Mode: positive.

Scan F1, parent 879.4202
110.0711:8 "C5H8N3+"
199.1076:5 "C9H15N2O3+"
227.1026:5 "C10H15N2O4+"
356.1452:6
465.2107:5
493.2048:6
635.3147:6 "C28H43N8O9+"
663.3102:14
709.3162:5
879.4222:100 "C38H59N10O14+ (precursor)"
ID: Tentatively CC(NC(=O)C(N)C(C)C)C(=O)N1CCCC1C(=O)NC(CCC(=O)O)C(=O)NC(CCC(=O)O)C(=O)NC(Cc1cnc[nH]1)C(=O)N1CCCC1C(=O)NC(C(=O)O)C(C)O or a related isomer (C38H58N10O14, [M+H]+). Class: Polypeptides. Estimated probability 0.52. Retention time: 129 s.
Possible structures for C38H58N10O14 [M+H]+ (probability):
21% CC(NC(=O)C(N)C(C)C)C(=O)N1CCCC1C(=O)NC(CCC(=O)O)C(=O)NC(CCC(=O)O)C(=O)NC(Cc1cnc[nH]1)C(=O)N1CCCC1C(=O)NC(C(=O)O)C(C)O
79% not listed

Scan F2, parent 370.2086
110.0714:100 "C5H8N3+"
122.0714:16 "C6H8N3+"
166.0613:11 "C7H8N3O2+"
167.0929:23 "C7H11N4O+"
195.0879:30 "C8H11N4O2+"
222.0875:14 "C10H12N3O3+"
239.1141:74 "C10H15N4O3+"
269.1610:22 "C12H21N4O3+"
352.1986:19 "C16H26N5O4+"
370.2091:46 "C16H28N5O5+ (precursor)"
ID: Tentatively CCC(C)C(NC(=O)C(Cc1cnc[nH]1)NC(=O)C(N)C(C)O)C(=O)O or a related isomer (C16H27N5O5, [M+H]+). Class: Polypeptides. Estimated probability 0.51. Retention time: 171 s.

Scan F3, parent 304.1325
86.0964:13 "C5H12N+"
100.0216:9 "C4H6NS+"
113.1074:8 "C6H13N2+"
122.0271:10 "C3H8NO2S+"
155.1180:15 "C8H15N2O+"
183.1131:20 "C9H15N2O2+"
213.1059:10 "C10H17N2OS+"
215.0852:100 "C9H15N2O2S+"
241.1009:23 "C11H17N2O2S+"
304.1331:16 "C12H22N3O4S+ (precursor)"
ID: C12H22N3O4S+; most likely C12H21N3O4S as [M+H]+. No structure assigned. Class: Carboxylic acids and derivatives. Estimated probability 0.83. Retention time: 151 s.
Possible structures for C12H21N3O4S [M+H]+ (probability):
11% CC(C)CC1NC(=O)C(CSCC(N)C(=O)O)NC1=O (in silico)
89% not listed

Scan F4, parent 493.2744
123.0892:1 "C5H12N2Na+"
138.0524:2 "C5H9NNaO2+"
151.0839:1 "C6H12N2NaO+"
266.1111:1 "C10H17N3NaO4+"
268.1637:3
319.2113:1 "C16H31O6+"
365.2168:10
448.2540:7
476.2486:7 "C21H35N5NaO6+"
493.2753:100 "C21H38N6NaO6+ (precursor)"
ID: Ion formula probably C21H38N6NaO6+. Estimated probability 0.71. Retention time: 129 s.

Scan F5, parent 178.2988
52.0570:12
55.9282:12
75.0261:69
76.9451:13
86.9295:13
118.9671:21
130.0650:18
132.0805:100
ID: Unknown. Retention time: 136 s.

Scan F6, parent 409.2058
138.0527:3 "C5H9NNaO2+"
147.0766:1 "C5H11N2O3+"
197.0899:5 "C7H14N2NaO3+"
209.0899:4 "C8H14N2NaO3+"
241.1161:3 "C9H18N2NaO4+"
294.1427:19 "C12H21N3NaO4+"
308.1584:2 "C13H23N3NaO4+"
338.1690:17 "C14H25N3NaO5+"
365.1800:23 "C15H26N4NaO5+"
409.2061:100 "C17H30N4NaO6+ (precursor)"
ID: C17H30N4NaO6+; most likely C17H30N4O6 as [M+Na]+. No structure assigned. Estimated probability 0.88. Retention time: 165 s.
Possible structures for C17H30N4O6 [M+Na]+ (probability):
19% CC(NC(=O)C1CCCN1C(=O)C(NC(=O)C(N)C(C)O)C(C)C)C(=O)O (in silico)
8% CC(C)C(NC(=O)C(N)C(C)O)C(=O)N1CCCC1C(=O)N(C)CC(=O)O
73% not listed

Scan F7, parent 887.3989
227.1024:11 "C10H15N2O4+"
324.1553:22 "C15H22N3O5+"
409.2446:9
437.2393:12
522.2195:10 "C23H32N5O9+"
552.2668:13 "C25H38N5O9+"
635.3031:12
653.3141:28 "C29H45N6O11+"
671.3241:100
887.3989:42 "C37H59N8O17+ (precursor)"
ID: C37H59N8O17+; most likely C37H58N8O17 as [M+H]+. No structure assigned. Estimated probability 0.72. Retention time: 167 s.

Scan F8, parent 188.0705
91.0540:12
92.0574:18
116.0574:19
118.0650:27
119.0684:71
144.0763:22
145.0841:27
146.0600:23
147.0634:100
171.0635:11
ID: The ion is C11H10NO2+. Some main peaks are unassigned, so the spectrum may be mixed. Retention time: 173 s.

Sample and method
Organism: Bifidobacterium longum
Mass spectrometer: Orbitrap Fusion Lumos
Preparation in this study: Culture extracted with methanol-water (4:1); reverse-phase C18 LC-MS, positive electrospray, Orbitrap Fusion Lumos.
This injection: extract: methanol-water (4:1); material: culture; time: 8 hours; treatment: cholic acid and deoxycholic acid without GR-7; method: C18 reverse phase, positive ESI, Orbitrap Fusion Lumos
Data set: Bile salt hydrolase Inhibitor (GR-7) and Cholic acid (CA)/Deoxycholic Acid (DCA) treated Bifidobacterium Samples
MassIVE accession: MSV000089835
